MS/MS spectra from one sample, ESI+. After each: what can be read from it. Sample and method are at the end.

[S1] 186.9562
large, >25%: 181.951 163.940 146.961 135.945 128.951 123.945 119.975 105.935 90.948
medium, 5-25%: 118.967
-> Reads as inorganic or metal-containing ion. tR 0.5 min.

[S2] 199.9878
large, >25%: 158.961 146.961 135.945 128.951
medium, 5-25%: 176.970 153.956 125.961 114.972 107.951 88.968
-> Reads as inorganic or metal-containing ion. tR 0.5 min.

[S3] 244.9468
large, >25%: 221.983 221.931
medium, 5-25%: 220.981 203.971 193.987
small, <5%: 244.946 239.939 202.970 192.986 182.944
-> Reads as inorganic or metal-containing ion. tR 0.6 min.

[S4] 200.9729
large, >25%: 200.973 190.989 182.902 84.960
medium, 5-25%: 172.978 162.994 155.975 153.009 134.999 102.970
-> Reads as calcium adduct ion (CaC8H3NO3+). A better scan would help confirm this. tR 0.6 min.

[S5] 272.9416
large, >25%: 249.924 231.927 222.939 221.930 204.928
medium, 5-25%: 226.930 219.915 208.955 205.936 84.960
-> Reads as inorganic or metal-containing ion. tR 0.6 min.

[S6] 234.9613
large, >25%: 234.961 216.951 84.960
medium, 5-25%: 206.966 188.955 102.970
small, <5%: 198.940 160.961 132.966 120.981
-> Reads as inorganic or metal-containing ion. tR 0.6 min.

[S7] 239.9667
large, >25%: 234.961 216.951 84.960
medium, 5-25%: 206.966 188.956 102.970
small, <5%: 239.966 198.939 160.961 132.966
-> Reads as inorganic or metal-containing ion. tR 0.6 min.

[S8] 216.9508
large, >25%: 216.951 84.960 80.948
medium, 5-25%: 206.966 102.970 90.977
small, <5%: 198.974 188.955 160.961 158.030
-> Reads as inorganic or metal-containing ion. tR 0.6 min.

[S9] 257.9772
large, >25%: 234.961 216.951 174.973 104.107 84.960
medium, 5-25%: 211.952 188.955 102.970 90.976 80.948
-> Reads as inorganic or metal-containing ion. tR 0.6 min.

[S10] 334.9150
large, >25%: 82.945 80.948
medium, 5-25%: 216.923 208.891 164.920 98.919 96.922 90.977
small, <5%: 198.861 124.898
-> Reads as inorganic or metal-containing ion. tR 0.6 min.

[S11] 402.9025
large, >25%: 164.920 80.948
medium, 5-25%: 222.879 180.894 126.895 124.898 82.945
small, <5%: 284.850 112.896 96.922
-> Reads as inorganic or metal-containing ion. tR 0.6 min.

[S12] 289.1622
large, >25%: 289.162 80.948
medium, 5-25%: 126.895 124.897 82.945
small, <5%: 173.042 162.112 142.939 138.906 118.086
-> Ion formula C12H26NaO6+; adduct and structure open. Another ion of the same compound would help confirm this. tR 0.6 min.

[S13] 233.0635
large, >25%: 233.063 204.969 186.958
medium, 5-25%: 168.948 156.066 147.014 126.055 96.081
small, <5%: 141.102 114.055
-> Tentative composition C7H14NaO7+. This spectrum alone may not be enough to confirm it. tR 0.7 min.

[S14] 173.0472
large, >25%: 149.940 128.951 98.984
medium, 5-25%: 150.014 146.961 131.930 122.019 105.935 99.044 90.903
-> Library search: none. Formula: undetermined. tR 0.7 min.

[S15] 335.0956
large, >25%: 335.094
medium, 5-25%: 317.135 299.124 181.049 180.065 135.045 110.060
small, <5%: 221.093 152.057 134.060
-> Reads as calcium adduct ion (CaC11H23N2O5S+). tR 0.7 min.

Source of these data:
Source given for the study: environmental samples
Acquired on: Q Exactive
Preparation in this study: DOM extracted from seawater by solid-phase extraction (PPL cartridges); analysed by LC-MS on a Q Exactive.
Method: Q Exactive LC-MS
Setting: coral reef
Extract: solid-phase extraction (PPL)
Material: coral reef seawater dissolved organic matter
Dataset: DOM - Curacao Coral Reef
MassIVE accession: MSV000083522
